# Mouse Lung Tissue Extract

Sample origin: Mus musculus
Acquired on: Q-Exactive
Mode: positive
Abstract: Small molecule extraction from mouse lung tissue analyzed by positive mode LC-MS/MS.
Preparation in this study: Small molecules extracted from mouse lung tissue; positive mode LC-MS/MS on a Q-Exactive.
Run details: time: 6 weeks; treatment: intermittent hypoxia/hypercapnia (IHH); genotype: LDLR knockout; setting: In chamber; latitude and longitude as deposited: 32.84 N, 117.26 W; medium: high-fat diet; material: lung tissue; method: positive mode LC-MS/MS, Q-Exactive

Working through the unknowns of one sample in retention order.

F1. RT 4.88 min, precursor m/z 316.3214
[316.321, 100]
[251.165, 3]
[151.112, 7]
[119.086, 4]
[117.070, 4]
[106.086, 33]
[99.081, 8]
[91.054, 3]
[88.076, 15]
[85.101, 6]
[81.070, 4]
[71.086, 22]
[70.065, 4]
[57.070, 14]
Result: Best ion formula, uncertain: C19H42NO2+. A better scan would help confirm this. Confidence 0.64.
Peak formulas, by exact mass: 57.070: C4H9+; 71.086: C5H11+; 81.070: C6H9+; 85.101: C6H13+; 99.081: C6H11O+; 316.321: C19H42NO2+ (precursor)

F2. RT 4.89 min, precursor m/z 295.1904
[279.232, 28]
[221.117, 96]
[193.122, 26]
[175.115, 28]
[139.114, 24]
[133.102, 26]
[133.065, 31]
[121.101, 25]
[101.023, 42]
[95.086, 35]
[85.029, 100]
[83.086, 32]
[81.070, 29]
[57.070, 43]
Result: Composition C17H27O4+; not identified further. A better scan would help confirm this. Confidence 0.98.
Peak formulas, by exact mass: 57.070: C4H9+; 81.070: C6H9+; 83.086: C6H11+; 85.029: C4H5O2+; 95.086: C7H11+; 101.023: C4H5O3+ loss of C13H22O; 121.101: C9H13+ loss of C8H14O4; 133.065: C9H9O+ loss of C8H18O3; 133.102: C10H13+ loss of C7H14O4; 193.122: C12H17O2+ loss of C5H10O2; 221.117: C13H17O3+ loss of C4H10O

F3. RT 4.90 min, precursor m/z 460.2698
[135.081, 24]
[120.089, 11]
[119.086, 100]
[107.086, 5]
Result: Small ions: 119.086 C9H11+. No confident formula. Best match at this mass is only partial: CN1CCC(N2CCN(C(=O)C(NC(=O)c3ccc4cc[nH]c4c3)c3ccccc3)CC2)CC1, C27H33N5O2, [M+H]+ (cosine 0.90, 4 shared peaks).

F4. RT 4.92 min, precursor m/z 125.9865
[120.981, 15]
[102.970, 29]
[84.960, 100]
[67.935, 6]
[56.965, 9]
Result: Probably not a sample metabolite as such: calcium adduct ion, CaC3H4NO2+. Confidence 0.65.

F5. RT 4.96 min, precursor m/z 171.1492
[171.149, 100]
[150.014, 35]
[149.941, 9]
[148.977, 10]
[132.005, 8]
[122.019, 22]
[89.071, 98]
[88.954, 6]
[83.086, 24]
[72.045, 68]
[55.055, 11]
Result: Tentatively 3-Cyclohexyl-1,1-dimethylurea, CN(C)C(=O)NC1CCCCC1 (C9H18N2O, [M+H]+). Confidence 0.62.
Chance of each structure for C9H18N2O [M+H]+: 3-Cyclohexyl-1,1-dimethylurea, CN(C)C(=O)NC1CCCCC1 (0.62); none of these (0.38)
Peak formulas, by exact mass: 55.055: C4H7+ loss of C5H12N2O; 72.045: C3H6NO+ loss of C6H13N; 83.086: C6H11+ loss of C3H8N2O; 89.071: C3H9N2O+ loss of C6H10; 171.149: C9H19N2O+ (precursor)

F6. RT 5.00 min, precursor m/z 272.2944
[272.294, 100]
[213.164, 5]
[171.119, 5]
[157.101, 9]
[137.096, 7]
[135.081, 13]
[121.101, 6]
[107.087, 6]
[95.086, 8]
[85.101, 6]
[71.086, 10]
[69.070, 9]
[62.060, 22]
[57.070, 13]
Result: Best ion formula, uncertain: C17H38NO+. A better scan would help confirm this.

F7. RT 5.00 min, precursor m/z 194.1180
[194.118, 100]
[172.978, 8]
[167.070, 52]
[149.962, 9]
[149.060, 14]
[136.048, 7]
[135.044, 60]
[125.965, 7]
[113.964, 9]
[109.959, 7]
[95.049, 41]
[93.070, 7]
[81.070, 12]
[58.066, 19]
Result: Likely formula C11H15NO2 ([M+H]+, ion C11H16NO2+). A better scan would help confirm this. Confidence 0.89.
Peak formulas, by exact mass: 58.066: C3H8N+ loss of C8H8O2; 81.070: C6H9+ loss of C5H7NO2; 93.070: C7H9+ loss of C4H7NO2; 95.049: C6H7O+ loss of C5H9NO; 135.044: C8H7O2+ loss of C3H9N; 149.060: C9H9O2+ loss of C2H7N; 194.118: C11H16NO2+ (precursor)

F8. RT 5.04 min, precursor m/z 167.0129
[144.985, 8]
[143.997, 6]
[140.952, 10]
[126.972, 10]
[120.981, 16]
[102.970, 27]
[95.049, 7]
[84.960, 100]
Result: Likely inorganic or metal-containing ion. Confidence 0.80.

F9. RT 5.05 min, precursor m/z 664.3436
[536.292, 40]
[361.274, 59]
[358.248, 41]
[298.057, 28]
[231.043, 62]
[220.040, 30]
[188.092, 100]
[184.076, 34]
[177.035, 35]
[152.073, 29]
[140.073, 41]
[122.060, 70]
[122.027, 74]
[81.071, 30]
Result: Likely formula C31H54NO12P ([M+H]+, ion C31H55NO12P+). A better scan would help confirm this. Confidence 0.80.
Chance of each structure for C31H54NO12P [M+H]+: CCCCCC=CCC=CCC=CCC=CCCCC(=O)OC(CO)COP(=O)(O)OCCNCC1(O)OCC(O)C(O)C1O (in silico) (0.10); CCCCCC=CCC=CCC=CCC=CCCCC(=O)OCC(O)COP(=O)(O)OCCNCC1(O)OCC(O)C(O)C1O (in silico) (0.05); none of these (0.85)
Peak formulas, by exact mass: 81.071: C6H9+; 122.060: C7H8NO+; 184.076: C12H10NO+; 188.092: C8H14NO4+; 298.057: C12H12NO8+; 358.248: C19H37NO3P+; 361.274: C23H37O3+

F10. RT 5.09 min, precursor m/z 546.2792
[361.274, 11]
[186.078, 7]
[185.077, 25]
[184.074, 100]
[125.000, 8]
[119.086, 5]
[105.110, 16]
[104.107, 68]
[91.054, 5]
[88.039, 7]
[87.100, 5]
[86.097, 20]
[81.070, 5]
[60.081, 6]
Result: Tentatively the lipid LPS 20:4 (C26H44NO9P, [M+H]+). Confidence 0.53.
Peak formulas, by exact mass: 60.081: C3H10N+; 81.070: C6H9+; 86.097: C5H12N+; 88.039: C3H6NO2+; 91.054: C7H7+; 104.107: C5H14NO+; 119.086: C9H11+; 125.000: C2H6O4P+; 184.074: C5H15NO4P+; 361.274: C23H37O3+ loss of C3H8NO6P

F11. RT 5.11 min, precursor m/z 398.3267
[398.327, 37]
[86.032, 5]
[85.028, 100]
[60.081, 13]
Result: Best ion formula, uncertain: C23H44NO4+. Confidence 0.80.
Peak formulas, by exact mass: 60.081: C3H10N+; 85.028: C4H5O2+; 398.327: C23H44NO4+ (precursor)

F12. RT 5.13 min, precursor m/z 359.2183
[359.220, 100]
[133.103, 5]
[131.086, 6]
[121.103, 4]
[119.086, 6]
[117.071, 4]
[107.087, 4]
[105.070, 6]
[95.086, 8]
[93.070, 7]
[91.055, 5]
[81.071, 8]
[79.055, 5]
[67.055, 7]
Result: Small ions: 131.086 C10H11+, 119.086 C9H11+, 107.087 C8H11+, 105.070 C8H9+, 95.086 C7H11+, 93.070 C7H9+, 91.055 C7H7+, 81.071 C6H9+, 79.055 C6H7+, 67.055 C5H7+. Commonly read as 91.055 (benzyl or tropylium), though other structures fit. No confident formula. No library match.

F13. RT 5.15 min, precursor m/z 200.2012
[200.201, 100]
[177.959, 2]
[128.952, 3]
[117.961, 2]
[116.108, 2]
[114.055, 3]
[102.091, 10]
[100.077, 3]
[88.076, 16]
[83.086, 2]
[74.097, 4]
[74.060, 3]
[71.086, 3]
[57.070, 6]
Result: Likely Dodecanamide, CCCCCCCCCCCC(N)=O or a close isomer (C12H25NO, [M+H]+). Class: Fatty Acyls. Confidence 0.74.
Chance of each structure for C12H25NO [M+H]+: Dodecanamide, CCCCCCCCCCCC(N)=O (0.74); none of these (0.26)
Peak formulas, by exact mass: 57.070: C4H9+ loss of C8H17NO; 71.086: C5H11+ loss of C7H15NO; 74.060: C3H8NO+ loss of C9H18; 74.097: C4H12N+ loss of C8H14O; 83.086: C6H11+ loss of C6H15NO; 88.076: C4H10NO+ loss of C8H16; 100.077: C5H10NO+ loss of C7H16; 102.091: C5H12NO+ loss of C7H14; 116.108: C6H14NO+ loss of C6H12; 200.201: C12H26NO+ (precursor)

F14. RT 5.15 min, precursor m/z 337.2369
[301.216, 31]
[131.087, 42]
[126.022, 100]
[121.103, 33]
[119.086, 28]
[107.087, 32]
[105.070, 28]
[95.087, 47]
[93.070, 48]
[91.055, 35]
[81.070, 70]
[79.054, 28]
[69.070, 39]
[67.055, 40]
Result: Likely formula C20H32O4 ([M+H]+, ion C20H33O4+). Confidence 0.72.
Peak formulas, by exact mass: 67.055: C5H7+; 69.070: C5H9+; 79.054: C6H7+; 81.070: C6H9+; 91.055: C7H7+; 93.070: C7H9+; 95.087: C7H11+; 105.070: C8H9+; 107.087: C8H11+; 119.086: C9H11+; 301.216: C20H29O2+ loss of 2 H2O

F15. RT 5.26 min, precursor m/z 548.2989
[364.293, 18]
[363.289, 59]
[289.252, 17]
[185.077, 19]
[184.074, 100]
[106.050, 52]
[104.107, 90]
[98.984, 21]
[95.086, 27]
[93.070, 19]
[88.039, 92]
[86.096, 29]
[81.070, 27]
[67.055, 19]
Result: Tentatively the lipid LPS 20:3 (C26H46NO9P, [M+H]+). Confidence 0.53.
Peak formulas, by exact mass: 67.055: C5H7+; 81.070: C6H9+; 86.096: C5H12N+; 88.039: C3H6NO2+; 93.070: C7H9+; 95.086: C7H11+; 98.984: H4O4P+; 104.107: C5H14NO+; 106.050: C3H8NO3+; 184.074: C5H15NO4P+; 289.252: C20H33O+; 363.289: C23H39O3+ loss of C3H8NO6P

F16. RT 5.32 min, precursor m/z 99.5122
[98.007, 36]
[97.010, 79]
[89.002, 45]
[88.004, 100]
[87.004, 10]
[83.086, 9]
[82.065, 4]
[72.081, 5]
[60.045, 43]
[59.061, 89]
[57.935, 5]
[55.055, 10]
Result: No confident formula. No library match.

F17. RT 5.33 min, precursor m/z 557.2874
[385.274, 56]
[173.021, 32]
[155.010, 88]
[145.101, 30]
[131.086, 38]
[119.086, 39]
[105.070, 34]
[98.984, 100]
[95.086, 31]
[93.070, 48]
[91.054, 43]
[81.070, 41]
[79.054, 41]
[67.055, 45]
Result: Tentatively the lipid LPG 22:6 (C28H45O9P, [M+H]+). Confidence 0.63.
Peak formulas, by exact mass: 67.055: C5H7+; 79.054: C6H7+; 81.070: C6H9+; 91.054: C7H7+; 93.070: C7H9+; 95.086: C7H11+; 98.984: H4O4P+; 105.070: C8H9+; 119.086: C9H11+; 131.086: C10H11+; 145.101: C11H13+; 155.010: C3H8O5P+; 173.021: C3H10O6P+

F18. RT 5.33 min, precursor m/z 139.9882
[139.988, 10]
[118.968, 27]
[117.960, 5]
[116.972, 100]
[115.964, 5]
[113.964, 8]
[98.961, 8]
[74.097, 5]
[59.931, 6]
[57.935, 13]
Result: Likely inorganic or metal-containing ion. Confidence 0.80.

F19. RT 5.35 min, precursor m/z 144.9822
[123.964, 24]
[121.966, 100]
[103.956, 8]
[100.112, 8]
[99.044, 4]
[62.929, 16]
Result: Likely inorganic or metal-containing ion. Confidence 0.80.

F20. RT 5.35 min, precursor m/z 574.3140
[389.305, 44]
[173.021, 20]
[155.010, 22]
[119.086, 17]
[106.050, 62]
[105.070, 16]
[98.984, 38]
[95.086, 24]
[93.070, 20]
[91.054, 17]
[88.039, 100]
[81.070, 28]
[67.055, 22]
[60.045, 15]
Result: Tentatively the lipid LPS 22:4 (C28H48NO9P, [M+H]+). Confidence 0.67.
Peak formulas, by exact mass: 60.045: C2H6NO+; 67.055: C5H7+; 81.070: C6H9+; 88.039: C3H6NO2+; 91.054: C7H7+; 93.070: C7H9+; 95.086: C7H11+; 98.984: H4O4P+; 105.070: C8H9+; 106.050: C3H8NO3+; 119.086: C9H11+; 155.010: C3H8O5P+; 173.021: C3H10O6P+; 389.305: C25H41O3+ loss of C3H8NO6P

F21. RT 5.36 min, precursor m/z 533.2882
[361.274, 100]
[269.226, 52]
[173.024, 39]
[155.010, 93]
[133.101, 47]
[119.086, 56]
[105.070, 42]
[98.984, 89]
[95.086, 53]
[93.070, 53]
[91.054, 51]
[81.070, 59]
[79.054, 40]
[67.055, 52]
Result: Tentatively the lipid LPG 20:4 (C26H45O9P, [M+H]+). Confidence 0.62.
Peak formulas, by exact mass: 67.055: C5H7+; 79.054: C6H7+; 81.070: C6H9+; 91.054: C7H7+; 93.070: C7H9+; 95.086: C7H11+; 98.984: H4O4P+; 105.070: C8H9+; 119.086: C9H11+; 133.101: C10H13+; 155.010: C3H8O5P+; 269.226: C20H29+; 361.274: C23H37O3+ loss of C3H9O6P

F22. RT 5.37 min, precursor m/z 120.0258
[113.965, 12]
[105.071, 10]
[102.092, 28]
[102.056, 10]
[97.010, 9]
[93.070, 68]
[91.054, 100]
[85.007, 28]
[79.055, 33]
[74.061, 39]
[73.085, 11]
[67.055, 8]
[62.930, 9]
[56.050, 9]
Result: No confident formula. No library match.

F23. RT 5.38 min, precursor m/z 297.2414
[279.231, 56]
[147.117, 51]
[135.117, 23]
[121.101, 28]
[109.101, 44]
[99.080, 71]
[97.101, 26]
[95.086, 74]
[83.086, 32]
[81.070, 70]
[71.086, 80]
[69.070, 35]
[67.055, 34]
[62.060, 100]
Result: Composition C18H33O3+; not identified further. Confidence 1.00.
Peak formulas, by exact mass: 67.055: C5H7+; 69.070: C5H9+; 71.086: C5H11+; 81.070: C6H9+; 83.086: C6H11+; 95.086: C7H11+; 97.101: C7H13+; 99.080: C6H11O+ loss of C12H22O2; 109.101: C8H13+ loss of C10H20O3; 121.101: C9H13+ loss of C9H20O3; 135.117: C10H15+ loss of C8H18O3; 147.117: C11H15+ loss of C7H18O3; 279.231: C18H31O2+ loss of H2O

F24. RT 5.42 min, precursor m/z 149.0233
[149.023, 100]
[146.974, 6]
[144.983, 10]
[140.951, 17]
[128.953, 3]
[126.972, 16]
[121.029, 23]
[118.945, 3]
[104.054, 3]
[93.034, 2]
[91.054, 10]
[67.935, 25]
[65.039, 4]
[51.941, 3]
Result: Composition C8H5O3+; not identified further.

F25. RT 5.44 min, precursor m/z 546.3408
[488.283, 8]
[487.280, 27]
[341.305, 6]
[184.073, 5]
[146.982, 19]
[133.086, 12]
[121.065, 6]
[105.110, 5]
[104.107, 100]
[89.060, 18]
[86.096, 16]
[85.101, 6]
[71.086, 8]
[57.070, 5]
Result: Small ions: 104.107 C5H14NO+, 89.060 C4H9O2+, 86.096 C5H12N+, 85.101 C6H13+, 71.086 C5H11+, 57.070 C4H9+. Commonly read as 104.107 (choline), 89.060 (polyethylene glycol unit), though other structures fit. No confident formula. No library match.

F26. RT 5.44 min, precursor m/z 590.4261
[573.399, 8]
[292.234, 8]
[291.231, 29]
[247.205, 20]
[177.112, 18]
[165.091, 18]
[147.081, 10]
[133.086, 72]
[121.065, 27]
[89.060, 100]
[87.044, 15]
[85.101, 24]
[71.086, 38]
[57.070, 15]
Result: [M+NH4]+ of C31H56O9; a weak lead is CCCCCCCCCc1ccc(OCCOCCOCCOCCOCCOCCOCCOCCO)cc1 or something close to it. Class: Phenol ethers. Confidence 0.53.
Chance of each structure for C31H56O9 [M+NH4]+: CCCCCCCCCc1ccc(OCCOCCOCCOCCOCCOCCOCCOCCO)cc1 (0.42); CCCCCCC(C)(C)c1ccc(OCCOCCOCCOCCOCCOCCOCCOCCO)cc1 (0.07); CCC(C)CCC(CC)c1ccc(OCCOCCOCCOCCOCCOCCOCCOCCO)cc1 (0.03); none of these (0.48)
Peak formulas, by exact mass: 57.070: C4H9+; 71.086: C5H11+; 85.101: C6H13+; 87.044: C4H7O2+; 121.065: C8H9O+; 147.081: C10H11O+; 165.091: C10H13O2+; 247.205: C17H27O+; 291.231: C19H31O2+; 573.399: C31H57O9+ loss of NH3

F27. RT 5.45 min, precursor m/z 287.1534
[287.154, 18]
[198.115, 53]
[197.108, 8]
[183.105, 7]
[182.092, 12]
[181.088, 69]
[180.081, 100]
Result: Best ion formula, uncertain: C20H19N2+. A better scan would help confirm this. Confidence 0.71.
Peak formulas, by exact mass: 180.081: C13H10N+ loss of C7H9N; 181.088: C13H11N+•; 197.108: C13H13N2+ loss of C7H6; 198.115: C13H14N2+•; 287.154: C20H19N2+ (precursor)

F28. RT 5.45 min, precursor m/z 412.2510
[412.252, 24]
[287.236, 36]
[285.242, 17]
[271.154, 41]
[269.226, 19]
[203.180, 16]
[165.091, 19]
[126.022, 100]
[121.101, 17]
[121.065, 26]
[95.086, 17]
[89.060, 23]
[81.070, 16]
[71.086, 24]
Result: Tentatively the lipid FA 20:4 amide of taurine (C22H37NO4S, [M+H]+). Confidence 0.58.
Peak formulas, by exact mass: 71.086: C5H11+; 81.070: C6H9+; 95.086: C7H11+; 121.065: C8H9O+; 121.101: C9H13+; 126.022: C2H8NO3S+; 165.091: C10H13O2+; 203.180: C15H23+; 269.226: C20H29+ loss of C2H9NO4S; 285.242: C17H33O3+ loss of C5H5NOS; 287.236: C20H31O+ loss of C2H7NO3S; 412.252: C22H38NO4S+ (precursor)

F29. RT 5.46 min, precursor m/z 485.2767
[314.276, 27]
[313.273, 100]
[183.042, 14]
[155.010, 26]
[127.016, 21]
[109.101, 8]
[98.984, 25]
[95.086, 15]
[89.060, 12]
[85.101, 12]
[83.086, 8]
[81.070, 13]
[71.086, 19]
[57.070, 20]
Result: Small ions: 109.101 C8H13+, 95.086 C7H11+, 89.060 C4H9O2+, 85.101 C6H13+, 83.086 C6H11+, 81.070 C6H9+, 71.086 C5H11+, 57.070 C4H9+. No confident formula. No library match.
